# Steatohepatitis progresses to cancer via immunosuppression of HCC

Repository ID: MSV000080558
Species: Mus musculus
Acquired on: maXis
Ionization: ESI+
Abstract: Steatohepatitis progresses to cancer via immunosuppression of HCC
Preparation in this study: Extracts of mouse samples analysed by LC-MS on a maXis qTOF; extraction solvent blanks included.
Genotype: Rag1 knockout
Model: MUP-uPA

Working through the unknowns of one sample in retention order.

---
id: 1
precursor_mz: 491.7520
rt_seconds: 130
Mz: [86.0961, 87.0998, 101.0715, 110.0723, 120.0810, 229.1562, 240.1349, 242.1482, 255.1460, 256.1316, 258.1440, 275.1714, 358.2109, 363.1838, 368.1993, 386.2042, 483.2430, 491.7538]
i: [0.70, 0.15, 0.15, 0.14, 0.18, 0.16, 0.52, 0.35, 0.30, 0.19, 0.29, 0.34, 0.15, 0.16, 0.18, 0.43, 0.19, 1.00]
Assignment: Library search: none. No formula scored well. By mass alone: 101.0715 C4H9N2O+, 86.0961 C5H12N+. Commonly read as 86.0961 (leucine or isoleucine immonium), though other structures fit.

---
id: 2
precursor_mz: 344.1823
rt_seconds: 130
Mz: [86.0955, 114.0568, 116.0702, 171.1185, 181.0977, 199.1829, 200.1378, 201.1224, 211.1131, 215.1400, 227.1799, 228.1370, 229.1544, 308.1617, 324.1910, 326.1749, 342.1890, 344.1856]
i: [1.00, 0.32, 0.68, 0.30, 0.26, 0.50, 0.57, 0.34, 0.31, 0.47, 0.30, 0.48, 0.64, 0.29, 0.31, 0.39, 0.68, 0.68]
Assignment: Ion formula probably C15H26N3O6+. A better scan would help confirm this.
Peak formulas, by exact mass: 86.0955 C5H12N+; 114.0568 C5H8NO2+; 116.0702 C5H10NO2+; 171.1185 C13H15+; 181.0977 C9H13N2O2+; 199.1829 C11H23N2O+; 201.1224 C9H17N2O3+; 215.1400 C10H19N2O3+; 228.1370 C10H18N3O3+; 229.1544 C11H21N2O3+; 308.1617 C15H22N3O4+; 326.1749 C15H24N3O5+; 344.1856 precursor

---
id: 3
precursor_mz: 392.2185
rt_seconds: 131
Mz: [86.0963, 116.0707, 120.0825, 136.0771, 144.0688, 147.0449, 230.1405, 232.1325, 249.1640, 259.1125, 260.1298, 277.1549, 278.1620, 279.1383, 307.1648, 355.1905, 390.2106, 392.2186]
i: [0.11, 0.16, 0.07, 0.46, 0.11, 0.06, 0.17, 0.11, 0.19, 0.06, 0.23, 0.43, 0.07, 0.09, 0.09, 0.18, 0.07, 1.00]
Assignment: Tentatively Leu-Tyr-Pro, CC(C)CC(N)C(=O)NC(Cc1ccc(O)cc1)C(=O)N1CCCC1C(=O)O or a related isomer (C20H29N3O5, [M+H]+). Class: Carboxylic acids and derivatives. A better scan would help confirm this.
Peak formulas, by exact mass: 86.0963 C5H12N+; 116.0707 C5H10NO2+; 120.0825 C8H10N+; 136.0771 C8H10NO+; 147.0449 C9H7O2+; 230.1405 C11H20NO4+; 249.1640 C19H21+; 259.1125 C19H15O+; 260.1298 C15H18NO3+; 277.1549 C15H21N2O3+; 307.1648 C16H23N2O4+; 392.2186 precursor
Possible structures for C20H29N3O5 [M+H]+ (probability): 0.06 Leu-Tyr-Pro, CC(C)CC(N)C(=O)NC(Cc1ccc(O)cc1)C(=O)N1CCCC1C(=O)O; 0.04 Ile-Tyr-Pro, CCC(C)C(N)C(=O)NC(Cc1ccc(O)cc1)C(=O)N1CCCC1C(=O)O; 0.03 Tyr-Ile-Pro, CCC(C)C(NC(=O)C(N)Cc1ccc(O)cc1)C(=O)N1CCCC1C(=O)O; 0.03 Tyr-Leu-Pro, CC(C)CC(NC(=O)C(N)Cc1ccc(O)cc1)C(=O)N1CCCC1C(=O)O; 0.03 NCCCCCC(=O)NC(Cc1ccc(O)cc1)C(=O)N1CCCC1C(=O)O (in silico); 0.81 none of these

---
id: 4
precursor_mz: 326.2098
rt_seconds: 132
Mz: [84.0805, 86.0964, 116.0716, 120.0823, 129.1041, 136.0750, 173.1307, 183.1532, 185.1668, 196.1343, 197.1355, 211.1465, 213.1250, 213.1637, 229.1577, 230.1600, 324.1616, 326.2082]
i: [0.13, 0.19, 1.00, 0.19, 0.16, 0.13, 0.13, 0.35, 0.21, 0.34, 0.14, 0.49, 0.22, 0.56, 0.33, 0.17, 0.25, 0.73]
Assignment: C16H28N3O4+; most likely C16H27N3O4 as [M+H]+. No structure assigned. A better scan would help confirm this.
Peak formulas, by exact mass: 84.0805 C5H10N+; 86.0964 C5H12N+; 116.0716 C5H10NO2+; 120.0823 C8H10N+; 129.1041 C6H13N2O+; 136.0750 C8H10NO+; 173.1307 C8H17N2O2+; 185.1668 C10H21N2O+; 196.1343 C11H18NO2+; 211.1465 C11H19N2O2+; 213.1250 C10H17N2O3+; 229.1577 C11H21N2O3+; 326.2082 precursor
Possible structures for C16H27N3O4 [M+H]+ (probability): 0.07 Pro-Pro-Ile, CCC(C)C(NC(=O)C1CCCN1C(=O)C1CCCN1)C(=O)O; 0.03 Pro-Ile-Pro, CCC(C)C(NC(=O)C1CCCN1)C(=O)N1CCCC1C(=O)O; 0.90 none of these

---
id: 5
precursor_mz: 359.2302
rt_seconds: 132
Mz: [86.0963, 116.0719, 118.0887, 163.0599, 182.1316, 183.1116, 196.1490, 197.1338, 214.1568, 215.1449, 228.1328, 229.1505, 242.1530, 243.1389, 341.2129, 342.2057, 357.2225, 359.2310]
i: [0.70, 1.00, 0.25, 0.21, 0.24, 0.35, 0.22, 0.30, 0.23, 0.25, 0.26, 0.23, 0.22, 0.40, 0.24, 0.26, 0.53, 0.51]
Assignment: C16H31N4O5+; most likely C16H30N4O5 as [M+H]+. No structure assigned. A better scan would help confirm this.
Peak formulas, by exact mass: 86.0963 C5H12N+; 116.0719 C5H10NO2+; 118.0887 C5H12NO2+; 163.0599 C6H11O5+; 214.1568 C10H20N3O2+; 228.1328 C10H18N3O3+; 242.1530 C11H20N3O3+; 342.2057 C16H28N3O5+; 359.2310 precursor

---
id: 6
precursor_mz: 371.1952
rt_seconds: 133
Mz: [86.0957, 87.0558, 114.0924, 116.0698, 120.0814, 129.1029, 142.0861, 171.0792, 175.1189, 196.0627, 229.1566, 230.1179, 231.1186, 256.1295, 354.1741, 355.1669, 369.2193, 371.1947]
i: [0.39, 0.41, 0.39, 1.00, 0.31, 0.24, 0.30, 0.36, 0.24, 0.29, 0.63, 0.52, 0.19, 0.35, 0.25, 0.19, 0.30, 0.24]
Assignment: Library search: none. No formula scored well. By mass alone: 116.0698 C5H10NO2+, 87.0558 C3H7N2O+, 86.0957 C5H12N+. Commonly read as 86.0957 (leucine or isoleucine immonium), though other structures fit.

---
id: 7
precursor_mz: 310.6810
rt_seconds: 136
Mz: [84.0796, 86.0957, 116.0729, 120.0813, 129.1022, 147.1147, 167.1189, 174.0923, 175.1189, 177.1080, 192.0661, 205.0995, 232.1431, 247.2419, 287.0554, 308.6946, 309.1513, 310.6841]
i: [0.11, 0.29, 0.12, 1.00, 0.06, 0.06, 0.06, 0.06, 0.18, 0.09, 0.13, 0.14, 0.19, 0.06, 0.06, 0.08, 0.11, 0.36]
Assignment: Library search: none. No formula scored well. By mass alone: 86.0957 C5H12N+, 84.0796 C5H10N+. Commonly read as 86.0957 (leucine or isoleucine immonium), though other structures fit.

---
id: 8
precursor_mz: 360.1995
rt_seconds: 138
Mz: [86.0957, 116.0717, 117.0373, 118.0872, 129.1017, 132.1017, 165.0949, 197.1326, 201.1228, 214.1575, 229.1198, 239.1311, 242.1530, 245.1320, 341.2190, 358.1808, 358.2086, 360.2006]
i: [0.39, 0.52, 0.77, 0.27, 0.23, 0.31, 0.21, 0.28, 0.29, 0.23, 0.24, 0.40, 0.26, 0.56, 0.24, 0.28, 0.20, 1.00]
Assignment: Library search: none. No formula scored well. By mass alone: 118.0872 C5H12NO2+, 116.0717 C5H10NO2+, 86.0957 C5H12N+. Commonly read as 86.0957 (leucine or isoleucine immonium), though other structures fit.

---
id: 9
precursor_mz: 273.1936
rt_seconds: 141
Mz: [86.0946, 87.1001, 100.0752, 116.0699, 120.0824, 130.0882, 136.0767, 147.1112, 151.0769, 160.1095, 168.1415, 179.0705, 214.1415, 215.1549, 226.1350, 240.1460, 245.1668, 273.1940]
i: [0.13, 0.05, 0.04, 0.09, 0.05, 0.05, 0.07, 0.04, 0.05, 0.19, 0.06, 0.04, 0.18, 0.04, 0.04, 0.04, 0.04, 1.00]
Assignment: C12H25N4O3+; most likely C12H24N4O3 as [M+H]+. No structure assigned. Class: Carboxylic acids and derivatives. A better scan would help confirm this.
Peak formulas, by exact mass: 100.0752 C5H10NO+; 120.0824 C8H10N+; 130.0882 C6H12NO2+; 136.0767 C8H10NO+; 151.0769 C9H11O2+; 160.1095 C6H14N3O2+; 273.1940 precursor
Possible structures for C12H24N4O3 [M+H]+ (probability): 0.11 CCC(C)C(NC(=O)CCCCNC(=N)N)C(=O)O (in silico); 0.07 CC(C)CC(NC(=O)CCCCNC(=N)N)C(=O)O (in silico); 0.82 none of these

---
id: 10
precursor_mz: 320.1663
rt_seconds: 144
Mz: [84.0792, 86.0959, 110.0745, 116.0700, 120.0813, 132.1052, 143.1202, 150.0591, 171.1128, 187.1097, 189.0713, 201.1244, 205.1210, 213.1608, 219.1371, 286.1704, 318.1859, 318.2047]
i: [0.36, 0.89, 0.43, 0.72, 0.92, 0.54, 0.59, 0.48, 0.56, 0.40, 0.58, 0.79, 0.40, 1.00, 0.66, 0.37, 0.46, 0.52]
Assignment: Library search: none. No formula scored well. By mass alone: 143.1202 C7H15N2O+, 116.0700 C5H10NO2+, 86.0959 C5H12N+. Commonly read as 86.0959 (leucine or isoleucine immonium), though other structures fit.

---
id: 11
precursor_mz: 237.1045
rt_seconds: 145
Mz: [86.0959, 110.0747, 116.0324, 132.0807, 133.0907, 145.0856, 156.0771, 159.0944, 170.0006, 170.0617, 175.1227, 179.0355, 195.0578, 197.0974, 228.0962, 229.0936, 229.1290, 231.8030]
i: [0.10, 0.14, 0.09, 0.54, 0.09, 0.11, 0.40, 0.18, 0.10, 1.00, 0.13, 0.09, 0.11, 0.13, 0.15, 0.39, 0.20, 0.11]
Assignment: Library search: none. No formula scored well. Losses from the precursor: C3H6 to 195.0578. By mass alone: 86.0959 C5H12N+.

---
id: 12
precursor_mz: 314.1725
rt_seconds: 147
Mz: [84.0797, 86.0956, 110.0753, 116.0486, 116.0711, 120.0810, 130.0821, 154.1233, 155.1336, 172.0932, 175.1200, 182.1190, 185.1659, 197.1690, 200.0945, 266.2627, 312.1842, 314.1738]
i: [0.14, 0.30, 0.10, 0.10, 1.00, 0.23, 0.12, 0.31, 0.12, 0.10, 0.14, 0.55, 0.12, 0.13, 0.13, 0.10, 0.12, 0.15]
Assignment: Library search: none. Formula candidates: C14H24N3O5+ 0.20. By mass alone: 116.0711 C5H10NO2+, 86.0956 C5H12N+, 84.0797 C5H10N+. Commonly read as 86.0956 (leucine or isoleucine immonium), though other structures fit.

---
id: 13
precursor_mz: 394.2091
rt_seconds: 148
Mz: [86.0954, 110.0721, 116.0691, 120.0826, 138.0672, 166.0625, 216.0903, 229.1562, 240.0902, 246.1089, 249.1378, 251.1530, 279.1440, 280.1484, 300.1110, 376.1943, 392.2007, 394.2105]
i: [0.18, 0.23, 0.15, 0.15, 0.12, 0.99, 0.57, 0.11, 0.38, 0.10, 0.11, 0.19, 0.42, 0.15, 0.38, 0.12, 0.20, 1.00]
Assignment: C18H28N5O5+; most likely C18H27N5O5 as [M+H]+. No structure assigned.
Peak formulas, by exact mass: 86.0954 C5H12N+; 110.0721 C5H8N3+; 120.0826 C8H10N+; 138.0672 C6H8N3O+; 166.0625 C7H8N3O2+; 229.1562 C11H21N2O3+; 240.0902 C11H14NO5+; 246.1089 C9H16N3O5+; 279.1440 C13H19N4O3+; 394.2105 precursor

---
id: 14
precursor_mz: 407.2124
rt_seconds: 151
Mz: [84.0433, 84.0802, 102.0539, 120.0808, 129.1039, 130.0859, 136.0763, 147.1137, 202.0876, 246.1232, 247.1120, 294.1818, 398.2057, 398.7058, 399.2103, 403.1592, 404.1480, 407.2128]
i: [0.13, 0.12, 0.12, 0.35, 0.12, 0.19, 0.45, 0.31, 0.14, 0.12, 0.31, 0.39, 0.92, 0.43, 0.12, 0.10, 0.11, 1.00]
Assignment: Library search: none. No formula scored well. By mass alone: 102.0539 C4H8NO2+, 84.0802 C5H10N+.

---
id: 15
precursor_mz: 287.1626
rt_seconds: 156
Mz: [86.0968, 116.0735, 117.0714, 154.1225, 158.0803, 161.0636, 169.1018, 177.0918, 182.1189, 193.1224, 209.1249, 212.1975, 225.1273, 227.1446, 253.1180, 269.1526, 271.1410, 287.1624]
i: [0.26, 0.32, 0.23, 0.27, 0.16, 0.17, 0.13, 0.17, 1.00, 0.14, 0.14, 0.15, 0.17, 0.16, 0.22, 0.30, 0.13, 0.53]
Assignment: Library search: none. No formula scored well. Losses from the precursor: H2O to 269.1526. By mass alone: 86.0968 C5H12N+. Commonly read as 86.0968 (leucine or isoleucine immonium), though other structures fit.

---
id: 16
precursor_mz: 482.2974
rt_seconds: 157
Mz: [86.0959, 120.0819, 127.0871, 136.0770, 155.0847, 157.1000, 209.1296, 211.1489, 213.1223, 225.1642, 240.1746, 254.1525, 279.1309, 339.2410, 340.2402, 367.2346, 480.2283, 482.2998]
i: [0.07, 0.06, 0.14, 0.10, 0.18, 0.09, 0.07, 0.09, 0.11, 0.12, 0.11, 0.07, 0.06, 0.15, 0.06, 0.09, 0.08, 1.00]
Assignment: C23H40N5O6+; most likely C23H39N5O6 as [M+H]+. No structure assigned. Class: Polypeptides. A better scan would help confirm this.
Peak formulas, by exact mass: 86.0959 C5H12N+; 120.0819 C8H10N+; 127.0871 C6H11N2O+; 136.0770 C8H10NO+; 155.0847 C12H11+; 209.1296 C11H17N2O2+; 211.1489 C16H19+; 225.1642 C17H21+; 279.1309 C9H19N4O6+; 340.2402 C21H30N3O+; 367.2346 C18H31N4O4+; 482.2998 precursor

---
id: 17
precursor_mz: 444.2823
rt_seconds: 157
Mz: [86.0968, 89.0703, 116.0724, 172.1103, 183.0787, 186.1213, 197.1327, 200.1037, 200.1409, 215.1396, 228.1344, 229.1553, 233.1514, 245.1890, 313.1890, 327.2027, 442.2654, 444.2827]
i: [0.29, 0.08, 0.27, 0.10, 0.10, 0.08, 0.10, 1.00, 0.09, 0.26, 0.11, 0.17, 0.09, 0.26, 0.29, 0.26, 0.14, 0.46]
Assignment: Ion formula probably C20H38N5O6+. A better scan would help confirm this.
Peak formulas, by exact mass: 86.0968 C5H12N+; 89.0703 C3H9N2O+; 116.0724 C5H10NO2+; 183.0787 C8H11N2O3+; 197.1327 C15H17+; 200.1037 C8H14N3O3+; 200.1409 C9H18N3O2+; 215.1396 C10H19N2O3+; 228.1344 C10H18N3O3+; 229.1553 C11H21N2O3+; 233.1514 C10H21N2O4+; 327.2027 C15H27N4O4+; 444.2827 precursor
Possible structures for C20H37N5O6 [M+H]+ (probability): 0.07 CC(C)CC(NC(=O)C(NC(=O)CNC(=O)CN)C(C)C)C(=O)NC(C(=O)O)C(C)C; 0.03 CCC(C)C(NC(=O)C(NC(=O)C(NC(=O)C(N)CC(N)=O)C(C)C)C(C)C)C(=O)O (in silico); 0.90 none of these

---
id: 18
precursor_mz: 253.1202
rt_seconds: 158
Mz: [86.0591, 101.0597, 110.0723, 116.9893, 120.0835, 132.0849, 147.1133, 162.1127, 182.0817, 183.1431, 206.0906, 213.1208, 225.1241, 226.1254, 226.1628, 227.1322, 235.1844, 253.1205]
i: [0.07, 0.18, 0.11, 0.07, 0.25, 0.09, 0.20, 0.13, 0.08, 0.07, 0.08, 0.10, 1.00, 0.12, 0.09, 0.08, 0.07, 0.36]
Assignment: Ion formula probably C12H17N2O4+. A better scan would help confirm this.
Peak formulas, by exact mass: 86.0591 C4H8NO+; 101.0597 C5H9O2+; 182.0817 C9H12NO3+; 225.1241 C11H17N2O3+; 253.1205 precursor

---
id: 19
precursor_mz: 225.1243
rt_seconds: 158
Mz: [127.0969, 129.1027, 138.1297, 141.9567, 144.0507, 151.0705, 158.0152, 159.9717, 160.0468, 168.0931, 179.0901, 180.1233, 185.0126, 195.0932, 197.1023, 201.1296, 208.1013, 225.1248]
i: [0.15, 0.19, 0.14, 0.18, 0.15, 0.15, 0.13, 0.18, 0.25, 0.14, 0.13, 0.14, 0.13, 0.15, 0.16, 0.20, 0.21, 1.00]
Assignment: Ion formula probably C11H17N2O3+. This ion alone may not settle the call. Some main peaks are unassigned, so the spectrum may be mixed.

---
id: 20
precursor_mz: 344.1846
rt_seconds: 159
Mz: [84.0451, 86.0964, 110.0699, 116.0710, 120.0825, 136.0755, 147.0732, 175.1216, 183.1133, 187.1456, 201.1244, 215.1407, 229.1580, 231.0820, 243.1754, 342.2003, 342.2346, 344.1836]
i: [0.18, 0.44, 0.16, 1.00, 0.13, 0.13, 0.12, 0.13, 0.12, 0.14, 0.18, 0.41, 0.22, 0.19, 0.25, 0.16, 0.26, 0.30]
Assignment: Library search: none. No formula scored well. Losses from the precursor: C5H7NO3 to 215.1407. By mass alone: 116.0710 C5H10NO2+, 86.0964 C5H12N+. Commonly read as 86.0964 (leucine or isoleucine immonium), though other structures fit.

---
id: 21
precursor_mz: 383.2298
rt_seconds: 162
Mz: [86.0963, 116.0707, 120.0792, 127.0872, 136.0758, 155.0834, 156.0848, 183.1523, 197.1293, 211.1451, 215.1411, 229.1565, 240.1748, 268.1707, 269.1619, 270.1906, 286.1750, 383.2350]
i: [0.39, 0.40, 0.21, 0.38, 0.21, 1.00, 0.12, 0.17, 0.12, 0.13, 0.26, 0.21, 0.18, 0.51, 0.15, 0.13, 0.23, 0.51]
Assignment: C18H31N4O5+; most likely C18H30N4O5 as [M+H]+. No structure assigned.
Peak formulas, by exact mass: 86.0963 C5H12N+; 116.0707 C5H10NO2+; 127.0872 C6H11N2O+; 136.0758 C8H10NO+; 155.0834 C7H11N2O2+; 183.1523 C10H19N2O+; 197.1293 C10H17N2O2+; 211.1451 C11H19N2O2+; 215.1411 C10H19N2O3+; 229.1565 C11H21N2O3+; 269.1619 C12H21N4O3+; 286.1750 C13H24N3O4+; 383.2350 precursor
Possible structures for C18H30N4O5 [M+H]+ (probability): 0.15 CCC(C)C(NC(=O)C1CCCN1C(=O)CN)C(=O)N1CCCC1C(=O)O; 0.85 none of these

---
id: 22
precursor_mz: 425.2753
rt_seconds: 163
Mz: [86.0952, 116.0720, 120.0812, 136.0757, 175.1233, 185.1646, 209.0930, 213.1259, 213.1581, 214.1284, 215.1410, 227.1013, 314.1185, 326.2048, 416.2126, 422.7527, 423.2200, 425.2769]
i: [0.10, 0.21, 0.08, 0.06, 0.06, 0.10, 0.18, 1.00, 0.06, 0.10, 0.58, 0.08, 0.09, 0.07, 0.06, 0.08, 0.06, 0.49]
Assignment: Ion formula probably C21H37N4O5+. A better scan would help confirm this.
Peak formulas, by exact mass: 86.0952 C5H12N+; 116.0720 C5H10NO2+; 120.0812 C8H10N+; 136.0757 C8H10NO+; 175.1233 C11H15N2+; 185.1646 C10H21N2O+; 209.0930 C10H13N2O3+; 213.1259 C10H17N2O3+; 215.1410 C10H19N2O3+; 227.1013 C10H15N2O4+; 425.2769 precursor

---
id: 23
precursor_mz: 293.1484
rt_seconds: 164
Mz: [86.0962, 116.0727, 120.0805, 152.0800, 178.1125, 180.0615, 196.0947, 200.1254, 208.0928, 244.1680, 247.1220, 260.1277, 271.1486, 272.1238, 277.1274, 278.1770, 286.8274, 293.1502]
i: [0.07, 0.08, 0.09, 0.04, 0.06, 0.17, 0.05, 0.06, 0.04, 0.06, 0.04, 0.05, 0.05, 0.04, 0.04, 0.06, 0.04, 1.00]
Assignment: Ion formula probably C13H22N2NaO4+. This ion alone may not settle the call.

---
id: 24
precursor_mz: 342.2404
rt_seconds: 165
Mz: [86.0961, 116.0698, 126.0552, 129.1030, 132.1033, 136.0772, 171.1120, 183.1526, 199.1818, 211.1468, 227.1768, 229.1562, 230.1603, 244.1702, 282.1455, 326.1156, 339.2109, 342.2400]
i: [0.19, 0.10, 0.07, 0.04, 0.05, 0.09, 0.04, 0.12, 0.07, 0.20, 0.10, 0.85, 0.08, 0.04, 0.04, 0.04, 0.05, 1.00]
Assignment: Likely diprotin A, CCC(C)C(N)C(=O)N1CCCC1C(=O)NC(C(=O)O)C(C)CC or a close isomer (C17H31N3O4, [M+H]+). Class: Carboxylic acids and derivatives.
Peak formulas, by exact mass: 86.0961 C5H12N+; 116.0698 C5H10NO2+; 126.0552 C6H8NO2+; 129.1030 C6H13N2O+; 132.1033 C6H14NO2+; 136.0772 C8H10NO+; 171.1120 C8H15N2O2+; 199.1818 C11H23N2O+; 227.1768 C12H23N2O2+; 229.1562 C11H21N2O3+; 244.1702 C16H22NO+; 342.2400 precursor
Possible structures for C17H31N3O4 [M+H]+ (probability): 0.31 diprotin A, CCC(C)C(N)C(=O)N1CCCC1C(=O)NC(C(=O)O)C(C)CC; 0.06 Leu-Pro-Ile, CCC(C)C(NC(=O)C1CCCN1C(=O)C(N)CC(C)C)C(=O)O; 0.04 Ile-Pro-Leu, CCC(C)C(N)C(=O)N1CCCC1C(=O)NC(CC(C)C)C(=O)O; 0.03 Leu-Pro-Leu, CC(C)CC(N)C(=O)N1CCCC1C(=O)NC(CC(C)C)C(=O)O; 0.56 none of these

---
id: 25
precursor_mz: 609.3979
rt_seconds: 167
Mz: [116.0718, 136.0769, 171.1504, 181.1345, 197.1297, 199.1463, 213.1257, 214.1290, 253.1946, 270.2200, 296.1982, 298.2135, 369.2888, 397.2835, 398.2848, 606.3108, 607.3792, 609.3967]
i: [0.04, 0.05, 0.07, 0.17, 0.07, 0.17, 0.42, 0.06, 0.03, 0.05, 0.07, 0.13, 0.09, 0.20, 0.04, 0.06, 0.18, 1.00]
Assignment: C30H53N6O7+; most likely C30H52N6O7 as [M+H]+. No structure assigned. A better scan would help confirm this.
Peak formulas, by exact mass: 116.0718 C5H10NO2+; 136.0769 C8H10NO+; 171.1504 C9H19N2O+; 181.1345 C10H17N2O+; 197.1297 C10H17N2O2+; 199.1463 C10H19N2O2+; 213.1257 C10H17N2O3+; 296.1982 C15H26N3O3+; 609.3967 precursor
